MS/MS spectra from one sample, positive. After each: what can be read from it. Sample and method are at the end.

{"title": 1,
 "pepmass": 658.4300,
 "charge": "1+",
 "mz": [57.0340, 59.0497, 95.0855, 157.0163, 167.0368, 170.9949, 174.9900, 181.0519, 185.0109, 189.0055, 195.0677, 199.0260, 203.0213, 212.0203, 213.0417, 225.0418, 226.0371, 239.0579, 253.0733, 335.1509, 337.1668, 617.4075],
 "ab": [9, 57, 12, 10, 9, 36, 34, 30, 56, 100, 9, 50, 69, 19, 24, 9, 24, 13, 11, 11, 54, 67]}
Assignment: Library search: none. No formula scored well. Small ions: 95.0855 C7H11+, 59.0497 C3H7O+, 57.0340 C3H5O+. Retention 586 s.

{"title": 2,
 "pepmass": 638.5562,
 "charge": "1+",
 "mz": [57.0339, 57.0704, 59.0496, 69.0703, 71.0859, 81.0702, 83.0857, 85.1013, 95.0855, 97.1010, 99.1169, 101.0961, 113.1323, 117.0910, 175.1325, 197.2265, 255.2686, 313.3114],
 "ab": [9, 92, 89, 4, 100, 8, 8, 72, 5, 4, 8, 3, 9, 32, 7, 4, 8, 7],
 "ann": ["C3H5O+", "C4H9+", "C3H7O+", "", "C5H11+", "C6H9+", "C6H11+", "C6H13+", "C7H11+", "", "C7H15+", "", "C8H17+", "C6H13O2+", "C9H19O3+", "", "C17H35O+", ""]}
Assignment: C35H76NO8+; most likely C35H72O8 as [M+NH4]+. No structure assigned. Confidence 0.89. Retention 588 s.
Ranked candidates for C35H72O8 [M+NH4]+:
  CCCCCCCCCCCCCCOCC(C)OCC(C)OCC(C)OCC(C)OCC(C)OCC(C)OCC(C)O (in silico) (0.16)
  not listed (0.84)

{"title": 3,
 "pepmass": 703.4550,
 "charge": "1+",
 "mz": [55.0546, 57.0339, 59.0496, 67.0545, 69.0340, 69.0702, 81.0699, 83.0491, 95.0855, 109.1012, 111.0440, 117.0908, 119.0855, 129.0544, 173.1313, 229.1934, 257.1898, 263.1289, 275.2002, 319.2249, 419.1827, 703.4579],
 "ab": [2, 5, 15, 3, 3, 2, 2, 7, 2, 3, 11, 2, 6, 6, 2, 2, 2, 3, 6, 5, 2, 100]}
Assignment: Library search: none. No formula scored well. Small ions: 129.0544 C6H9O3+, 119.0855 C9H11+, 117.0908 C6H13O2+, 111.0440 C6H7O2+, 109.1012 C8H13+, 95.0855 C7H11+, 83.0491 C5H7O+, 81.0699 C6H9+, 69.0702 C5H9+, 69.0340 C4H5O+, 67.0545 C5H7+, 59.0496 C3H7O+, 57.0339 C3H5O+, 55.0546 C4H7+. Retention 592 s.

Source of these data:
Organism: Mus musculus
MS platform: Q Exactive
Study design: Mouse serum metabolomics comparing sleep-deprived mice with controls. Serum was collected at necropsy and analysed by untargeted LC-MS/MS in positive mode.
Material: serum
Strain: C57BL/6N
Extract: methanol-water (4:1)
Treatment: sleep deprivation
Method: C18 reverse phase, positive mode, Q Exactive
Project: ONR Primary - plasma
MassIVE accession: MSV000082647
